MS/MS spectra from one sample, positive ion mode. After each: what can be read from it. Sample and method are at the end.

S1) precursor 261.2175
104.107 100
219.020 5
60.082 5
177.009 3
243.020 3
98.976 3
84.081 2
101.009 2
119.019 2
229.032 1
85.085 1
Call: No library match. Tentative formulas, best first: C13H29N2O3+ 0.37. Small ions: 104.107 C5H14NO+. Commonly read as 104.107 (choline), though other structures fit. CE 27.5.

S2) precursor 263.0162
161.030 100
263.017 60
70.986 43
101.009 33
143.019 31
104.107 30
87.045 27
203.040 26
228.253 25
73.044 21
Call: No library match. Formula: undetermined. CE 27.5.

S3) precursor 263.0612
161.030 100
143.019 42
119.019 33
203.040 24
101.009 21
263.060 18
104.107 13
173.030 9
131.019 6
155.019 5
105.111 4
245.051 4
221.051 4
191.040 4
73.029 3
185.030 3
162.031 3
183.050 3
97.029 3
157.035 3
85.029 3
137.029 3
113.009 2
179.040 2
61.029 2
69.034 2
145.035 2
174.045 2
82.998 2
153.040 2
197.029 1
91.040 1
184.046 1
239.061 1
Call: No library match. Formula: undetermined. Mass differences fit C2H4O2 to 203.040, C6H10O5 to 101.009. CE 27.5.

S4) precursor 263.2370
81.071 100 C6H9+ (loss of C12H22O)
67.055 94 C5H7+ (loss of C13H24O)
95.086 93 C7H11+ (loss of C11H20O)
263.237 81 C18H31O+ precursor
109.102 48 C8H13+ (loss of C10H18O)
245.226 31 C18H29+ (loss of H2O)
93.070 27 C7H9+ (loss of C11H22O)
79.055 23 C6H7+ (loss of C12H24O)
121.101 20 C9H13+ (loss of C9H18O)
123.117 19 C9H15+ (loss of C9H16O)
91.055 18 C7H7+ (loss of C11H24O)
104.993 18
69.071 17 C5H9+ (loss of C13H22O)
55.055 17 C4H7+
133.101 15 C10H13+ (loss of C8H18O)
107.086 15 C8H11+ (loss of C10H20O)
83.086 14 C6H11+ (loss of C12H20O)
105.070 13 C8H9+ (loss of C10H22O)
119.086 13 C9H11+ (loss of C9H20O)
161.132 12 C12H17+ (loss of C6H14O)
57.071 12 C4H9+
165.164 10 C12H21+ (loss of C6H10O)
135.117 10 C10H15+ (loss of C8H16O)
147.117 10 C11H15+ (loss of C7H16O)
149.133 10 C11H17+ (loss of C7H14O)
163.148 10 C12H19+ (loss of C6H12O)
137.132 9 C10H17+ (loss of C8H14O)
151.148 8 C11H19+ (loss of C7H12O)
71.086 8 C5H11+ (loss of C13H20O)
175.148 7 C13H19+ (loss of C5H12O)
97.102 7 C7H13+ (loss of C11H18O)
97.065 7 C6H9O+ (loss of C12H22)
99.081 6 C6H11O+ (loss of C12H20)
111.081 5 C7H11O+ (loss of C11H20)
85.065 4
179.179 4
Call: Ion formula C18H31O+; adduct and structure open. Class: Fatty Acyls. Estimated probability 1.00. CE 27.5.

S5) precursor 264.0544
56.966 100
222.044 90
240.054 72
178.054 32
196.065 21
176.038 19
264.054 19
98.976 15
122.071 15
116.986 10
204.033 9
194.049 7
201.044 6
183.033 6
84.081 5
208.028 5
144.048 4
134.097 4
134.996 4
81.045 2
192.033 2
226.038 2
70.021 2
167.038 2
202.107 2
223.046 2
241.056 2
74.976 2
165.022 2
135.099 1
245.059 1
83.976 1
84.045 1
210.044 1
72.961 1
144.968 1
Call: Probably not a sample metabolite as such: calcium adduct ion, CaC11H14NO4+. Estimated probability 0.88. CE 27.5.

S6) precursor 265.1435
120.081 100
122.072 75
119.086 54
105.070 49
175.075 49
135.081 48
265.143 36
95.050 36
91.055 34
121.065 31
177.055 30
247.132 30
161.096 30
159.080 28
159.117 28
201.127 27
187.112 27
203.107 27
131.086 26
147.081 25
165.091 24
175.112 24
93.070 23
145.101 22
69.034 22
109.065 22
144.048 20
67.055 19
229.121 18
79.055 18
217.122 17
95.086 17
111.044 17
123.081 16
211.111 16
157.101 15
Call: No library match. Formula: undetermined. Mass differences fit H2O to 247.132, 2 H2O to 229.121, CH2O2 + H2O to 201.127, C6H10O4 to 119.086. Small ions: 161.096 C11H13O+, 159.117 C12H15+, 157.101 C12H13+, 145.101 C11H13+, 135.081 C9H11O+, 131.086 C10H11+, 123.081 C8H11O+, 122.072 C6H8N3+, 121.065 C8H9O+, 120.081 C8H10N+, 119.086 C9H11+, 111.044 C6H7O2+, 109.065 C7H9O+, 105.070 C8H9+, 95.086 C7H11+, 95.050 C6H7O+, 93.070 C7H9+, 91.055 C7H7+. Commonly read as 120.081 (phenylalanine immonium), 91.055 (benzyl or tropylium), though other structures fit. CE 27.5.

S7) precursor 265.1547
72.082 100 C4H10N+ (loss of C10H11NO3)
120.081 17 C8H10N+ (loss of C6H11NO3)
55.055 12 C4H7+
166.086 11 C9H12NO2+ (loss of C5H9NO)
122.072 6
265.154 3 C14H21N2O3+ precursor
144.048 1
57.058 1
81.045 1
177.055 1
Call: [M+H]+ of C14H20N2O3; probably Valylphenylalanine, CC(C)C(N)C(=O)NC(Cc1ccccc1)C(=O)O or a near isomer. Estimated probability 0.77. CE 27.5.
Structure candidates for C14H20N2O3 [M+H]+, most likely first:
  Valylphenylalanine, CC(C)C(N)C(=O)NC(Cc1ccccc1)C(=O)O, p=77%
  not listed, p=23%

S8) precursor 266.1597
104.107 100 C5H14NO+ (loss of C6H10O5)
266.160 84 C11H24NO6+ precursor
60.082 6 C3H10N+
87.045 2
85.029 2
73.029 1
Call: [M]+ of C11H24NO6; a weak lead is C[N+](C)(C)CCOC1OC(CO)C(O)C(O)C1O or something close to it. Estimated probability 0.52. CE 27.5.
Structure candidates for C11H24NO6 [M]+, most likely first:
  C[N+](C)(C)CCOC1OC(CO)C(O)C(O)C1O, p=52%
  C[N+](C)(C)CCOCC1OC(O)C(O)C(O)C1O, p=7%
  not listed, p=41%

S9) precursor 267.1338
121.065 100 C8H9O+ (loss of C5H10N2O3)
84.045 27 C4H6NO+ (loss of C9H13NO3)
184.045 16
138.091 14 C8H12NO+ (loss of C5H7NO3)
250.107 14 C13H16NO4+ (loss of NH3)
130.050 12 C5H8NO3+ (loss of C8H11NO)
136.062 9
267.135 7 C13H19N2O4+ precursor
202.056 6
93.070 6 C7H9+ (loss of C6H10N2O4)
221.128 5 C12H17N2O2+ (loss of CH2O2)
122.068 3
142.035 3
103.055 3
119.019 2
91.055 2
222.001 2
160.045 2
244.103 2
262.031 2
166.034 2
202.091 2
219.020 1
56.050 1
116.107 1
226.092 1
220.021 1
240.012 1
101.009 1
Call: Tentatively gamma-glutamyltyramine, NC(CCC(=O)NCCc1ccc(O)cc1)C(=O)O (C13H18N2O4, [M+H]+). Class: Carboxylic acids and derivatives. Estimated probability 0.69. CE 27.5.
Structure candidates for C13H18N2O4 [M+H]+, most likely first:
  gamma-glutamyltyramine, NC(CCC(=O)NCCc1ccc(O)cc1)C(=O)O, p=69%
  NC(=O)CCC(NCCc1ccc(O)cc1)C(=O)O, p=3%
  not listed, p=28%

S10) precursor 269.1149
269.115 100 C15H18NaO3+ precursor
251.104 7 C15H16NaO2+ (loss of H2O)
104.993 4
241.049 3
139.002 2
81.071 1 C6H9+ (loss of C9H9NaO3)
165.018 1
71.086 1 C5H11+ (loss of C10H7NaO3)
79.055 1 C6H7+ (loss of C9H11NaO3)
131.086 1 C10H11+ (loss of C5H7NaO3)
143.087 1 C11H11+ (loss of C4H7NaO3)
57.071 1 C4H9+
167.168 1
68.998 1 C3HO2+
143.072 1
159.957 1
177.229 1
Call: Tentative composition C15H18NaO3+. Estimated probability 0.63. CE 27.5.

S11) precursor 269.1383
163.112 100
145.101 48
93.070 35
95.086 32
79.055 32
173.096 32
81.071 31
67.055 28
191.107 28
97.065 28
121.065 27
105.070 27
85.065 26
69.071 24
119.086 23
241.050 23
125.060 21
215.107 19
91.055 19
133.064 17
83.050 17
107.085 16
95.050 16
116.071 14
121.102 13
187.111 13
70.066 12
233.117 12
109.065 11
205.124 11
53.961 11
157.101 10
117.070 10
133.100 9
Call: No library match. Formula: undetermined. Mass differences fit 2 H2O to 233.117, 3 H2O to 215.107, C6H10O5 to 107.085. Small ions: 163.112 C11H15O+, 145.101 C11H13+, 125.060 C7H9O2+, 121.102 C9H13+, 121.065 C8H9O+, 119.086 C9H11+, 117.070 C9H9+, 116.071 C5H10NO2+, 109.065 C7H9O+, 107.085 C8H11+, 105.070 C8H9+, 97.065 C6H9O+, 95.086 C7H11+, 95.050 C6H7O+, 93.070 C7H9+, 91.055 C7H7+, 85.065 C5H9O+, 81.071 C6H9+. Commonly read as 91.055 (benzyl or tropylium), though other structures fit. CE 27.5.

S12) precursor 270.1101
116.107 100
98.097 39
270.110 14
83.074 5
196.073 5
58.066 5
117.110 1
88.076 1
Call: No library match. Tentative formulas, best first: C9H21NO6P+ 0.57; C14H15F3NO+ 0.13; C14H17NNaO3+ 0.10. The first would be C9H20NO6P as [M+H]+. Assuming C9H21NO6P+: fragments: 196.073 C6H15NO4P+, 116.107 C6H14NO+, 98.097 C6H12N+, 58.066 C3H8N+. CE 27.5.

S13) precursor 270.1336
72.082 100 C4H10N+ (loss of C9H10O5)
181.049 40 C9H9O4+ (loss of C4H11NO)
171.065 3
153.054 2
68.998 2
185.008 2
85.029 2
65.039 2
67.055 1
97.065 1
82.042 1
110.037 1
Call: Tentatively 4-aminobutyl 4-hydroxy-3,5-dimethoxybenzoate, COc1cc(C(=O)OCCCCN)cc(OC)c1O (C13H19NO5, [M+H]+). Estimated probability 0.60. CE 27.5.
Structure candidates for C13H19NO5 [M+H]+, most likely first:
  4-aminobutyl 4-hydroxy-3,5-dimethoxybenzoate, COc1cc(C(=O)OCCCCN)cc(OC)c1O, p=60%
  2-(dimethylamino)ethyl 4-hydroxy-3,5-dimethoxybenzoate, COc1cc(C(=O)OCCN(C)C)cc(OC)c1O, p=7%
  not listed, p=33%

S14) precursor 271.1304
271.130 100 C15H20NaO3+ precursor
123.008 13
68.998 8 C3HO2+
185.008 7
168.029 5
103.055 3 C8H7+ (loss of C7H13NaO3)
169.014 3
253.050 3
105.070 2 C8H9+ (loss of C7H11NaO3)
140.034 2
141.018 2
95.013 2 C5H3O2+ (loss of C10H17NaO)
225.054 1
93.070 1 C7H9+ (loss of C8H11NaO3)
253.119 1
69.070 1 C5H9+
105.034 1 C7H5O+ (loss of C8H15NaO2)
224.220 1
107.086 1 C8H11+ (loss of C7H9NaO3)
Call: Tentative composition C15H20NaO3+. Estimated probability 0.83. CE 27.5.
Structure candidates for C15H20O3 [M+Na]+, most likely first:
  Micheliolide, C=C1C(=O)OC2C1CCC(C)=C1CCC(C)(O)C12, p=32%
  not listed, p=68%

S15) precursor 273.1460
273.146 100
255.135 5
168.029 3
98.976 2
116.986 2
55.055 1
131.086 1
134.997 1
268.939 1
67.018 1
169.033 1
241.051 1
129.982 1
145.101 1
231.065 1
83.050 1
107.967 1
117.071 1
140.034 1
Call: Tentative composition C15H22NaO3+. CE 27.5.

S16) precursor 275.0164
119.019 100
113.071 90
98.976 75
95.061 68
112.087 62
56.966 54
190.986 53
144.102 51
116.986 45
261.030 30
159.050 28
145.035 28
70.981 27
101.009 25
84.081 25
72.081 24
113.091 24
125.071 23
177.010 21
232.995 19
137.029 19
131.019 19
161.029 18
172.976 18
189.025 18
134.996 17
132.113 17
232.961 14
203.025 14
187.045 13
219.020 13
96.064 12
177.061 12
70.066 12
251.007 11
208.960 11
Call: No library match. Formula: undetermined. Small ions: 95.061 C5H7N2+. CE 27.5.

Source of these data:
Organism listed for the study: Leonurus japonicus
MS platform: Q Exactive
Project: Reference metabolome of Leonurus japonicus, several tissues, redundant spectra removed
